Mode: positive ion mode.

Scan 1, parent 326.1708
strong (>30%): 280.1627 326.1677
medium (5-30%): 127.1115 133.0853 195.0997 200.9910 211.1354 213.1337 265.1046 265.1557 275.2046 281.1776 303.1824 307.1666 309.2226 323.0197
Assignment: Tentative composition C15H24N3O5+. This scan alone may not settle the call. Observed at 118 s.

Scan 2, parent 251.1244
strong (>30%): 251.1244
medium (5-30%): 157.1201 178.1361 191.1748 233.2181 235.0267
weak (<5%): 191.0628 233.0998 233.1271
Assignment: Tentative composition C12H20NaO4+. This scan alone may not settle the call. Observed at 118 s.

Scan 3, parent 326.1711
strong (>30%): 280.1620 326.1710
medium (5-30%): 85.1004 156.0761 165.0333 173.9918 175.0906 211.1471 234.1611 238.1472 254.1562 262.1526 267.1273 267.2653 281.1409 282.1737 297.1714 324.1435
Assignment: Tentative composition C15H24N3O5+. This scan alone may not settle the call. Observed at 119 s.

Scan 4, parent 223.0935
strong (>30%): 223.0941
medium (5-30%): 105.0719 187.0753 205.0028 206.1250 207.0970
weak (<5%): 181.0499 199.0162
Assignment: Tentative composition C10H16NaO4+. This scan alone may not settle the call. Observed at 119 s.

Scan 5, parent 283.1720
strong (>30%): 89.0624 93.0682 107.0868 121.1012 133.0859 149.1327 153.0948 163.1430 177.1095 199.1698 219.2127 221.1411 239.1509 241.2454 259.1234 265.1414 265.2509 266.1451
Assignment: Ion formula C12H27O7+; adduct and structure open. This scan alone may not settle the call. Observed at 120 s.

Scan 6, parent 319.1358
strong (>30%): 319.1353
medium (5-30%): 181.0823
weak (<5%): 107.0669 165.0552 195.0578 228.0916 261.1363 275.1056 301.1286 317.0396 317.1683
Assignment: Tentative composition C12H24NaO8+. Observed at 121 s.

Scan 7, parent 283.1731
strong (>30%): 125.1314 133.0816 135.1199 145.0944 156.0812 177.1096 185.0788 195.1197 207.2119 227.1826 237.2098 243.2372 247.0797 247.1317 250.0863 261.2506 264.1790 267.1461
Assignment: Ion formula C12H27O7+; adduct and structure open. This scan alone may not settle the call. Some main peaks are unassigned, so the spectrum may be mixed. Observed at 121 s.

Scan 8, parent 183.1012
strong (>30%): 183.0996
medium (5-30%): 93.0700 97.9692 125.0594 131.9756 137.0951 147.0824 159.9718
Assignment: Tentative composition C10H15O3+. Observed at 122 s.

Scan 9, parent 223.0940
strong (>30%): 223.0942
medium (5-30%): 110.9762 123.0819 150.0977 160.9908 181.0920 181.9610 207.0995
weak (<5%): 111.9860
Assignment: Tentative composition C10H16NaO4+. This scan alone may not settle the call. Observed at 122 s.

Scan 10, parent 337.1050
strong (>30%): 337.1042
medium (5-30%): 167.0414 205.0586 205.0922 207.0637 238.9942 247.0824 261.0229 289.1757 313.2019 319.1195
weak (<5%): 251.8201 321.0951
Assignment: Tentative composition C18H18NaO5+. This ion alone may not settle the call. Observed at 122 s.

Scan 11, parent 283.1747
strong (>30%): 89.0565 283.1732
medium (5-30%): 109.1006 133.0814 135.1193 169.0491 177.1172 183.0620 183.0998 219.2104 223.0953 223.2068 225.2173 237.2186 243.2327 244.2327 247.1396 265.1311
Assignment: Ion formula C12H27O7+; adduct and structure open. This scan alone may not settle the call. Observed at 122 s.

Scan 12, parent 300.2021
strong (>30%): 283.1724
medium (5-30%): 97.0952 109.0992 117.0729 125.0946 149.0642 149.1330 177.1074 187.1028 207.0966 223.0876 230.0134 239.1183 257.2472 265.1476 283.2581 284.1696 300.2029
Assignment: Tentative composition C12H30NO7+. This ion alone may not settle the call. Confidence 0.70. Observed at 122 s.

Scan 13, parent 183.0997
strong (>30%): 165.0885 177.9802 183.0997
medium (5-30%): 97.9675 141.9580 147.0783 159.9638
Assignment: Tentative composition C10H15O3+. This scan alone may not settle the call. Observed at 123 s.

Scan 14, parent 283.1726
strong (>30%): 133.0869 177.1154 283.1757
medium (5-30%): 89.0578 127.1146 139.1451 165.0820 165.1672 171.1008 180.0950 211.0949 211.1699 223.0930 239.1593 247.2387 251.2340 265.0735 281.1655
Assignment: Tentative composition C12H27O7+. This scan alone may not settle the call. Observed at 123 s.

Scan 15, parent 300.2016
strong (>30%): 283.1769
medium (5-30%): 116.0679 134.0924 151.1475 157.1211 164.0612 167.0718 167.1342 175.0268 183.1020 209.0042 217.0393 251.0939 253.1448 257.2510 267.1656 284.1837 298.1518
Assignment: Tentative composition C12H30NO7+. This ion alone may not settle the call. Confidence 0.81. Observed at 123 s.

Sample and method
Organism: Homo sapiens
Instrument: maXis
Preparation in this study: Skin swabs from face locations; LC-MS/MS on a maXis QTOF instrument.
Sample metadata: treatment: Colgate facial cleanser; time: day 1, 24 hours after first use; material: facial skin swab
Title: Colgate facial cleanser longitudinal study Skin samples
